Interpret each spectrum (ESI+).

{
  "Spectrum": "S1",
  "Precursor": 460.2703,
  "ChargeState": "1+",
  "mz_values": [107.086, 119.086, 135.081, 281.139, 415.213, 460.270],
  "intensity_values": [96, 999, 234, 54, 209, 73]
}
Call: Mass differences fit C2H7N to 415.213. Formula candidates: C26H38NO6+, score 0.59. Under C26H38NO6+: fragments: 415.213 C24H31O6+, 281.139 C15H21O5+, 135.081 C9H11O+, 119.086 C9H11+, 107.086 C8H11+. Retention 3.9 min.

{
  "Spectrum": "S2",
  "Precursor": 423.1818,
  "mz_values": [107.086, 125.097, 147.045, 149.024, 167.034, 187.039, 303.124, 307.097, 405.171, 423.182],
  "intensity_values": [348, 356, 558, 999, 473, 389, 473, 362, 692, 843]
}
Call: C25H27O6+; most likely C25H26O6 as [M+H]+. No structure assigned. (p = 0.82). Retention 3.8 min.
Peaks:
423.182: precursor
405.171: C25H25O5+ loss of H2O
307.097: C19H15O4+
303.124: C17H19O5+
187.039: C11H7O3+
167.034: C8H7O4+
149.024: C8H5O3+
147.045: C9H7O2+
125.097: C8H13O+
107.086: C8H11+

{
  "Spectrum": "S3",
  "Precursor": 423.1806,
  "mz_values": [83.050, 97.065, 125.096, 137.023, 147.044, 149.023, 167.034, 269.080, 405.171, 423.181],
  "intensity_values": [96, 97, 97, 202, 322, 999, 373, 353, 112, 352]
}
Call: C25H27O6+; most likely C25H26O6 as [M+H]+. No structure assigned. (p = 0.82). Retention 3.9 min.
Peaks:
423.181: precursor
405.171: C25H25O5+ loss of H2O
167.034: C8H7O4+
149.023: C8H5O3+
147.044: C9H7O2+
137.023: C7H5O3+
125.096: C8H13O+
97.065: C6H9O+
83.050: C5H7O+

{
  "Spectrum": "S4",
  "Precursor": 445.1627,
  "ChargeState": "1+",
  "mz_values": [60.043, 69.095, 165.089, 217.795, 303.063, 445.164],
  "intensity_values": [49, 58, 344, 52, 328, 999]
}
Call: Tentative composition C25H26NaO6+. (p = 0.88). Retention 4.0 min.
Peaks:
445.164: precursor
303.063: C17H12NaO4+
165.089: C8H14NaO2+

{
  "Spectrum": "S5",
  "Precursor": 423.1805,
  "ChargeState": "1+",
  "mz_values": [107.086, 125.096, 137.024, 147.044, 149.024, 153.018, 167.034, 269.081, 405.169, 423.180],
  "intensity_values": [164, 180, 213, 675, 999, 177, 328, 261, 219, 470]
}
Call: C25H27O6+; most likely C25H26O6 as [M+H]+. No structure assigned. (p = 0.83). Retention 4.1 min.
Peaks:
423.180: precursor
269.081: C16H13O4+
167.034: C8H7O4+
153.018: C7H5O4+
149.024: C8H5O3+
147.044: C9H7O2+
137.024: C7H5O3+
125.096: C8H13O+
107.086: C8H11+

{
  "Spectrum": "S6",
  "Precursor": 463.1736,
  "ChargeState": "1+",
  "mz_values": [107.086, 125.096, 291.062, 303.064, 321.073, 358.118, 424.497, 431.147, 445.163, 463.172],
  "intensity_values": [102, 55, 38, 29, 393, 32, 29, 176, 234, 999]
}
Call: Tentative composition C25H28NaO7+. (p = 0.55). Retention 3.9 min.
Peaks:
463.172: precursor
445.163: C25H26NaO6+ loss of H2O
431.147: C24H24NaO6+ loss of CH4O
321.073: C17H14NaO5+
303.064: C17H12NaO4+
125.096: C8H13O+
107.086: C8H11+

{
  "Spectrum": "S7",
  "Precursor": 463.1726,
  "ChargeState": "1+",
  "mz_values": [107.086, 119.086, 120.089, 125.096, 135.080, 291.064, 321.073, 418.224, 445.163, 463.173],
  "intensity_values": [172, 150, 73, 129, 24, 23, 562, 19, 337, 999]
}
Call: Tentative composition C25H28NaO7+. (p = 0.65). Retention 3.8 min.
Peaks:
463.173: precursor
445.163: C25H26NaO6+ loss of H2O
321.073: C17H14NaO5+
291.064: C16H12NaO4+
135.080: C9H11O+
125.096: C8H13O+
119.086: C9H11+
107.086: C8H11+

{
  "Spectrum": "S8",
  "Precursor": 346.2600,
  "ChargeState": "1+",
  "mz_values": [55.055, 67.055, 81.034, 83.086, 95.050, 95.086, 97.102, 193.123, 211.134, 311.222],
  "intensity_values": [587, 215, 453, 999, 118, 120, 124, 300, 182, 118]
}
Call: C18H36NO5+; most likely C18H32O5 as [M+NH4]+. No structure assigned. (p = 0.86). Retention 4.1 min.
Peaks:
311.222: C18H31O4+ loss of H2O + NH3
97.102: C7H13+
95.086: C7H11+
95.050: C6H7O+
83.086: C6H11+
81.034: C5H5O+
67.055: C5H7+
55.055: C4H7+

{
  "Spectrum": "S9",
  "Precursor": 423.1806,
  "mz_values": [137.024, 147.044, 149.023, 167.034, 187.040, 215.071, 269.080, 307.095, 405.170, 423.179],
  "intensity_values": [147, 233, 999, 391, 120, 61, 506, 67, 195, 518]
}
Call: C25H27O6+; most likely C25H26O6 as [M+H]+. No structure assigned. (p = 0.84). Retention 4.0 min.
Peaks:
423.179: precursor
405.170: C25H25O5+ loss of H2O
215.071: C13H11O3+
187.040: C11H7O3+
167.034: C8H7O4+
149.023: C8H5O3+
147.044: C9H7O2+
137.024: C7H5O3+

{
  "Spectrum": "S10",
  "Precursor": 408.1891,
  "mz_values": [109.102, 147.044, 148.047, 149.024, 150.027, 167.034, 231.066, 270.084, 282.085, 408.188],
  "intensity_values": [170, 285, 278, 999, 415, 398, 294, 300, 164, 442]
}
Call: Composition C25H27O5+; not identified further. What was isolated is the M+1 isotope of that ion. (p = 0.97). Retention 3.8 min.

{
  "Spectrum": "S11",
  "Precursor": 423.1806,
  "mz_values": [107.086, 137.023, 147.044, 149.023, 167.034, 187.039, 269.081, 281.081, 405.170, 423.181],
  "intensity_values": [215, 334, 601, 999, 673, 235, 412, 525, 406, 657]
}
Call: C25H27O6+; most likely C25H26O6 as [M+H]+. No structure assigned. (p = 0.83). Retention 3.9 min.
Peaks:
423.181: precursor
405.170: C25H25O5+ loss of H2O
281.081: C17H13O4+
269.081: C16H13O4+
187.039: C11H7O3+
167.034: C8H7O4+
149.023: C8H5O3+
147.044: C9H7O2+
137.023: C7H5O3+
107.086: C8H11+

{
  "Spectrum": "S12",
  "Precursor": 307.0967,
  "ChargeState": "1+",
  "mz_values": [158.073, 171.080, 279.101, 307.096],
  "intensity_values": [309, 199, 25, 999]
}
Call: Tentative composition C19H15O4+. (p = 0.85). Retention 4.1 min.
Peaks:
307.096: precursor
171.080: C12H11O+
158.073: C11H10O+•

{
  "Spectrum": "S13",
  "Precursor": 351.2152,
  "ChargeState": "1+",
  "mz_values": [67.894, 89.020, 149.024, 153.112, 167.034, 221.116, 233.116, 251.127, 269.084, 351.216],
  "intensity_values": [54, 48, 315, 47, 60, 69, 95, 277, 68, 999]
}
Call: Tentative composition C18H32NaO5+. A better scan would help confirm this. Retention 4.0 min.

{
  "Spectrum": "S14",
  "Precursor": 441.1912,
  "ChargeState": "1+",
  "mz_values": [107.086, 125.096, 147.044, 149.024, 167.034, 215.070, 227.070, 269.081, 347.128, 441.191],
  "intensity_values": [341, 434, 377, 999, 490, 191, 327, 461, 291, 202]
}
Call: C25H29O7+; most likely C25H28O7 as [M+H]+. No structure assigned. (p = 0.77). Retention 3.8 min.
Peaks:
441.191: precursor
347.128: C22H19O4+ loss of C3H10O3
269.081: C16H13O4+
227.070: C14H11O3+
215.070: C13H11O3+
167.034: C8H7O4+
149.024: C8H5O3+
147.044: C9H7O2+
125.096: C8H13O+
107.086: C8H11+

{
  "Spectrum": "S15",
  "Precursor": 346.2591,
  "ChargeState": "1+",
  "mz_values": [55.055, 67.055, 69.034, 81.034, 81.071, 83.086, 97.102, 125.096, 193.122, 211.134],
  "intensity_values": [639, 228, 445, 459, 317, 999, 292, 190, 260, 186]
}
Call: C18H36NO5+; most likely C18H32O5 as [M+NH4]+. No structure assigned. (p = 0.86). Retention 4.1 min.
Peaks:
125.096: C8H13O+
97.102: C7H13+
83.086: C6H11+
81.071: C6H9+
81.034: C5H5O+
69.034: C4H5O+
67.055: C5H7+
55.055: C4H7+

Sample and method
Sample origin: Baliospermum solanifolium
Instrument: Q Exactive
Extract: ethyl acetate (100%)
Material: leaves
Method: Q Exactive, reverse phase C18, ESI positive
Dataset: sdiv ecometabolomics toydataset
